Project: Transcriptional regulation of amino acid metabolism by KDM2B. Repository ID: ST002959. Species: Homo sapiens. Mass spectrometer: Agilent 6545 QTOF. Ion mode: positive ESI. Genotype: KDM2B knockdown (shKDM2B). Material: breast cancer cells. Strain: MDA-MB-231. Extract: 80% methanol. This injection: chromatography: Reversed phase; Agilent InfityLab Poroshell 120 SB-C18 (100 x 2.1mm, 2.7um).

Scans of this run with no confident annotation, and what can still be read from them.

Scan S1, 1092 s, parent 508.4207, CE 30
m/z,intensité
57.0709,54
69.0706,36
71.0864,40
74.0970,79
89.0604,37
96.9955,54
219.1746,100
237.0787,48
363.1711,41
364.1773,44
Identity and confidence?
Small ions: 89.0604 C4H9O2+, 74.0970 C4H12N+, 69.0706 C5H9+. Often a marker: 89.0604 (polyethylene glycol unit); isomers are possible.

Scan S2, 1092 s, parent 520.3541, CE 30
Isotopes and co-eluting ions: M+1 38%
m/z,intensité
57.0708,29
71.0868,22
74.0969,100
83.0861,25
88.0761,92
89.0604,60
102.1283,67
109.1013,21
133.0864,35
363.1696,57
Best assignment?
Small ions: 133.0864 C6H13O3+, 102.1283 C6H16N+, 89.0604 C4H9O2+, 88.0761 C4H10NO+, 74.0969 C4H12N+. Often a marker: 133.0864 (polyethylene glycol unit), 89.0604 (polyethylene glycol unit); isomers are possible.

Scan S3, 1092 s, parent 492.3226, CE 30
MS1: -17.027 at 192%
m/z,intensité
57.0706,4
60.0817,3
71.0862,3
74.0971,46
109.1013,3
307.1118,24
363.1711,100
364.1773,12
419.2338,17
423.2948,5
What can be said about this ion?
Best ion formula, uncertain: C28H47NO4P+.

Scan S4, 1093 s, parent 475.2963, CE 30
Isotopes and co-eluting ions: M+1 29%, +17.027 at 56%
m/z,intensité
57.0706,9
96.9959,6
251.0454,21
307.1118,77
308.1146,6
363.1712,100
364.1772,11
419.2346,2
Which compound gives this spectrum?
Best ion formula, uncertain: C28H44O4P+. This spectrum alone may not be enough to confirm it.

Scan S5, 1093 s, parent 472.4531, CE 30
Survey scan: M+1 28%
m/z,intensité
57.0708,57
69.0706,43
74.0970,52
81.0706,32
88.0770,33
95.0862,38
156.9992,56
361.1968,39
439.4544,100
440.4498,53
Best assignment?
Small ions: 95.0862 C7H11+, 81.0706 C6H9+, 74.0970 C4H12N+, 69.0706 C5H9+.

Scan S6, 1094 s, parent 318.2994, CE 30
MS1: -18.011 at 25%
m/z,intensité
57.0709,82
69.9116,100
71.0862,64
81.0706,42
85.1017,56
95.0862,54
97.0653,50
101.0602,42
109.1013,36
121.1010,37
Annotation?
C18H40NO3+; most likely C18H36O3 as [M+NH4]+. No structure assigned. This scan alone may not settle the call.

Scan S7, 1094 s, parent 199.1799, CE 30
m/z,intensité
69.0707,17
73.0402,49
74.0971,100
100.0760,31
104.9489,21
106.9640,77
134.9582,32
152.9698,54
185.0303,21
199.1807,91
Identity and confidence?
Peaks explained: 100.0760 C5H10NO+, 74.0971 C4H12N+, 73.0402 C2H5N2O+, 69.0707 C5H9+. C11H23N2O+; most likely C11H22N2O as [M+H]+. No structure assigned.
Ranked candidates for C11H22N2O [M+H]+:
3-cyclohexyl-1,1-diethylurea, CCN(CC)C(=O)NC1CCCCC1 (10%)
none of these (90%)

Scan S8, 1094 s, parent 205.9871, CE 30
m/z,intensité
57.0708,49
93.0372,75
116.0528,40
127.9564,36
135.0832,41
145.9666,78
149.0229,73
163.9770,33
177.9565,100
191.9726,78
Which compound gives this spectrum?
Reads as inorganic or metal-containing ion.
